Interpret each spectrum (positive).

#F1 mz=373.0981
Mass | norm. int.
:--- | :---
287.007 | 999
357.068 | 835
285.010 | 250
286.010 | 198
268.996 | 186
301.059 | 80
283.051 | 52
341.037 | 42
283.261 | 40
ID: Tentative formulas, best first: C13H17N4O9+ 0.11. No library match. RT 19.4 min.

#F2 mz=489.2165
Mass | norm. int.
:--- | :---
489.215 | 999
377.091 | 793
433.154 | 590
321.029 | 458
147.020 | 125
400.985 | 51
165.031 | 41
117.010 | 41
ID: Precursor loses C4H8 to 433.154. Tentative formulas, best first: C23H39O7P2+ 0.14. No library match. RT 19.5 min.

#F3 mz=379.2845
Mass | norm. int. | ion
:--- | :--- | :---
287.237 | 999 | C20H31O+
379.286 | 562 | C23H39O4+ (precursor)
269.226 | 448 | C20H29+
203.179 | 290 | C15H23+
189.164 | 191 | C14H21+
259.242 | 178 | C19H31+
245.226 | 174 | C18H29+
305.247 | 118 | C20H33O2+
175.148 | 116 | C13H19+
121.101 | 113 | C9H13+
ID: C23H39O4+; most likely C23H38O4 as [M+H]+. No structure assigned. Class: Glycerolipids. Confidence 1.00. RT 20.4 min.

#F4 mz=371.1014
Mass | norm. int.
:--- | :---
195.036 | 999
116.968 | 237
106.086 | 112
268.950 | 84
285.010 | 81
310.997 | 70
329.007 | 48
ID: Likely siloxane background ion. A better scan would help confirm this. Confidence 0.92. RT 21.1 min.

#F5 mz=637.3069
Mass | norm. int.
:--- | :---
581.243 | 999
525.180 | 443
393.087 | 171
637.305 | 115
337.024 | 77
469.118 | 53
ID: Tentative formulas, best first: C29H49O15+ 0.69. If right, neutral C29H48O15, [M+H]+. Assuming C29H49O15+: fragment formulas: 581.243 C25H41O15+, 525.180 C21H33O15+, 469.118 C17H25O15+, 393.087 C11H21O15+, 337.024 C7H13O15+. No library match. RT 22.2 min.

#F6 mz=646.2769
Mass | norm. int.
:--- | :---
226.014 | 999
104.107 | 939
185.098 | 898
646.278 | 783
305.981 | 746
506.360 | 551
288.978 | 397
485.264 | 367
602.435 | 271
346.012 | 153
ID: By mass alone: 104.107 C5H14NO+. No formula scored well. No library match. RT 22.7 min.

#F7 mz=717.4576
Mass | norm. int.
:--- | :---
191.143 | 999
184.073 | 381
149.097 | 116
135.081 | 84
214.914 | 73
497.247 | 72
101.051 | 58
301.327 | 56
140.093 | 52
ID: By mass alone: 140.093 C5H10N5+, 135.081 C9H11O+. No formula scored well. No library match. RT 27.8 min.

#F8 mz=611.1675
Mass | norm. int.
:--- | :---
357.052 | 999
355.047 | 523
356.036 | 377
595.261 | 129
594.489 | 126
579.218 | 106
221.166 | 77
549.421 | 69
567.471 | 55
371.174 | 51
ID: Likely siloxane background ion. A better scan would help confirm this. Confidence 0.93. RT 28.5 min.

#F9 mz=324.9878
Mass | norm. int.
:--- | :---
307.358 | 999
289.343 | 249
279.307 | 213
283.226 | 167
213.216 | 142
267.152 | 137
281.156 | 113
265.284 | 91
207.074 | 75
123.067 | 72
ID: By mass alone: 123.067 C5H7N4+. No formula scored well. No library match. RT 28.6 min.

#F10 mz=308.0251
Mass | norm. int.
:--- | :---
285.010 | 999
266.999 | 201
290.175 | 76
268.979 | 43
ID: Likely siloxane background ion. Confidence 0.95. RT 28.9 min.

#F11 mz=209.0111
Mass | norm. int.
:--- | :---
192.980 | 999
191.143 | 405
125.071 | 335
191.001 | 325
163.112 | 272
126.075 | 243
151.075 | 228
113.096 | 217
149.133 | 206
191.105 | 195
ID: Precursor loses H2O to 191.001. No formula scored well. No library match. RT 28.9 min.

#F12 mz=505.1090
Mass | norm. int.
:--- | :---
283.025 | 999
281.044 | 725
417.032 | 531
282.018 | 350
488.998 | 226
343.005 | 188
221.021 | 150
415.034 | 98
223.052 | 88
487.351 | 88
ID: Likely siloxane background ion. A better scan would help confirm this. Confidence 0.93. RT 31.5 min.

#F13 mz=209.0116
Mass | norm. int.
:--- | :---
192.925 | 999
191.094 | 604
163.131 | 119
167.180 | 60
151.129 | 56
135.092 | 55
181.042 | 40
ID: No formula scored well. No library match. RT 32.1 min.

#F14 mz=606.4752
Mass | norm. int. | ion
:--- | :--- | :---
334.241 | 999 | C17H36NO3S+
352.252 | 668 | C17H38NO4S+
124.006 | 197 | C2H6NO3S+
570.455 | 183 | C33H64NO4S+
588.466 | 126 | C33H66NO5S+
109.101 | 49 | C8H13+
95.086 | 48 | C7H11+
320.225 | 47 | C16H34NO3S+
ID: C33H68NO6S+; most likely C33H67NO6S as [M+H]+. No structure assigned. Class: Fatty Acyls. Confidence 0.85. RT 32.5 min.
Possible structures for C33H67NO6S [M+H]+ (probability): CC(C)CCCCCCCCCCCC(O)C(=O)NC(CS(=O)(=O)O)C(O)CCCCCCCCCCCC(C)C (in silico) 0.07 | CCCCCCCCCCCCCCC(O)C(=O)NC(CS(=O)(=O)O)C(O)CCCCCCCCCCCCCC 0.04 | none of these 0.89

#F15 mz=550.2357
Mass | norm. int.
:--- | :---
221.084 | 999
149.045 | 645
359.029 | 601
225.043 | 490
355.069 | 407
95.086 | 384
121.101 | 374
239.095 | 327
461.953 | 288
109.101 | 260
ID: By mass alone: 121.101 C9H13+, 109.101 C8H13+, 95.086 C7H11+. No formula scored well. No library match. RT 34.4 min.

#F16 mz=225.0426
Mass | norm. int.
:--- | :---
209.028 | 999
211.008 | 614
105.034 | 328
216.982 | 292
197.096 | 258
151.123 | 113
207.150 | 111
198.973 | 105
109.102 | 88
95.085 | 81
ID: No formula scored well. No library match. RT 35.1 min.

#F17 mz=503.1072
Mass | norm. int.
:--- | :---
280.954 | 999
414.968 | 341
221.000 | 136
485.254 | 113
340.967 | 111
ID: Likely siloxane background ion. A better scan would help confirm this. Confidence 0.93. RT 35.2 min.

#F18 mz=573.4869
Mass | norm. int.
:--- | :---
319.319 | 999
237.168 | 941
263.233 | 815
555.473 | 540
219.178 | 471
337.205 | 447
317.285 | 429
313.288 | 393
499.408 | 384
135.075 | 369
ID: Best ion formula, uncertain: C37H65O4+. RT 37.4 min.

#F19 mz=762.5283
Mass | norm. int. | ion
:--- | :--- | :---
577.495 | 999 | C33H70O5P+
183.968 | 140 | 
399.325 | 136 | C27H43O2+
744.599 | 113 | 
621.538 | 83 | C39H74O3P+
578.097 | 47 | 
ID: Best ion formula, uncertain: C40H77NO10P+. Another ion of the same compound would help confirm this. Confidence 0.54. RT 37.4 min.

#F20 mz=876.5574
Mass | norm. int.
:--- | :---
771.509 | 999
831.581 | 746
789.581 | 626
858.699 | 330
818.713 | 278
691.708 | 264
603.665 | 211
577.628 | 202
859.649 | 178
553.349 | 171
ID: Best ion formula, uncertain: C45H83NO13P+. Another ion of the same compound would help confirm this. RT 39.7 min.

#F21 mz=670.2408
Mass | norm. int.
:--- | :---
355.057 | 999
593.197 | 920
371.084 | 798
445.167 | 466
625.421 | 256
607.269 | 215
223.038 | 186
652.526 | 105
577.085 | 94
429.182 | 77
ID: No formula scored well. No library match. RT 39.8 min.

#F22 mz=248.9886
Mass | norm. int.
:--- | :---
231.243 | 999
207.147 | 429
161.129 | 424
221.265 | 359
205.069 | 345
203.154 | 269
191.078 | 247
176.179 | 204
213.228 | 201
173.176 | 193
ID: No formula scored well. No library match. RT 40.2 min.

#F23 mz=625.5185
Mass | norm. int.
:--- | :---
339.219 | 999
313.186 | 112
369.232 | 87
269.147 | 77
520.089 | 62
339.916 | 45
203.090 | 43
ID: Composition C41H69O4+; not identified further. A better scan would help confirm this. Much of the strong signal is not assigned to this ion. RT 42.7 min.

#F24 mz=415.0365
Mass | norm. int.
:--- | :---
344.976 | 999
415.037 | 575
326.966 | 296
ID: Likely inorganic or metal-containing ion. Confidence 0.80. RT 43.1 min.

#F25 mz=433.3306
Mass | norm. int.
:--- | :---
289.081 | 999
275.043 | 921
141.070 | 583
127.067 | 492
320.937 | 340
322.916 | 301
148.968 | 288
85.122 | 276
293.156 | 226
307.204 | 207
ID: Best ion formula, uncertain: C27H45O4+. The call may need more than this one scan. Much of the strong signal is not assigned to this ion. RT 43.3 min.

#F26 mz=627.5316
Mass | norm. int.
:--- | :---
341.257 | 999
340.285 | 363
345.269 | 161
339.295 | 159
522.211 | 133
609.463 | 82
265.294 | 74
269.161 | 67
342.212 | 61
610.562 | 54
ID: Composition C41H71O4+; not identified further. A better scan would help confirm this. Much of the strong signal is not assigned to this ion. RT 44.3 min.

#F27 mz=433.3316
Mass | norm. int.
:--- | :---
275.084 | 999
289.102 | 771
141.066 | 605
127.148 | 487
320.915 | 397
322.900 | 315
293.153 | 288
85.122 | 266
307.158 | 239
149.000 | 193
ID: By mass alone: 141.066 C6H9N2O2+, 127.148 C9H19+. No formula scored well. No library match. RT 44.4 min.

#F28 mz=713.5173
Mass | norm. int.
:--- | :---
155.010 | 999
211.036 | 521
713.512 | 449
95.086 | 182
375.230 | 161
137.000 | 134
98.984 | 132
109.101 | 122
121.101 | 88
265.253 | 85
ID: By mass alone: 121.101 C9H13+, 109.101 C8H13+, 95.086 C7H11+. Tentative formulas, best first: C38H74NaO10+ 0.10. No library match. RT 45.0 min.

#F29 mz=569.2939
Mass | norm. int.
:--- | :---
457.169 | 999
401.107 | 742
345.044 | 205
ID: Tentative formulas, best first: C29H45O11+ 0.51; C42H37N2+ 0.08. If right, neutral C29H44O11, [M+H]+. Assuming C29H45O11+: fragments: 457.169 C21H29O11+, 401.107 C17H21O11+, 345.044 C13H13O11+. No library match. RT 45.1 min.

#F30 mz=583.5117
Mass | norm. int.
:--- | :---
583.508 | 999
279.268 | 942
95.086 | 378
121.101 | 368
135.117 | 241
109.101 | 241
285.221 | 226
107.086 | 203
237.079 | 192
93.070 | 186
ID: By mass alone: 135.117 C10H15+, 121.101 C9H13+, 109.101 C8H13+, 107.086 C8H11+, 95.086 C7H11+, 93.070 C7H9+. Tentative formulas, best first: C36H71O3S+ 0.11. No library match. RT 46.5 min.

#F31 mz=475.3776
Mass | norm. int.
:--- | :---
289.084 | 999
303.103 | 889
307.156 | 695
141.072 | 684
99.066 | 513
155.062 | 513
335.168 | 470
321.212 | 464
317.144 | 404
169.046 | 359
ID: By mass alone: 99.066 C3H7N4+. No formula scored well. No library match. RT 47.8 min.

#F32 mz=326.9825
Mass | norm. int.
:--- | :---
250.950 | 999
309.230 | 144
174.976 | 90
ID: Likely inorganic or metal-containing ion. Confidence 0.65. RT 47.9 min.

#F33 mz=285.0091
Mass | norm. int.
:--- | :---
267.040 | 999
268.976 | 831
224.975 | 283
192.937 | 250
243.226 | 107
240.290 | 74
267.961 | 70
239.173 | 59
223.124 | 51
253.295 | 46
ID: Likely inorganic or metal-containing ion. A better scan would help confirm this. Confidence 0.78. RT 48.6 min.

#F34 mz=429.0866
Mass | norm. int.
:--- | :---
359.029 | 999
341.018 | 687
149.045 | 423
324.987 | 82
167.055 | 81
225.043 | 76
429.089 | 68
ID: Likely siloxane background ion. Confidence 0.95. RT 49.4 min.

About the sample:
Source: Mus musculus
MS platform: LTQ Orbitrap Velos Pro
Preparation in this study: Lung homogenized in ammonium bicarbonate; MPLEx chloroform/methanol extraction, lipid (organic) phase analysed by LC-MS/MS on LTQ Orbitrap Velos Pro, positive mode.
Run details: time: 2 days; material: lung; method: lipidomics LC-MS/MS positive mode, LTQ Orbitrap Velos Pro
Study: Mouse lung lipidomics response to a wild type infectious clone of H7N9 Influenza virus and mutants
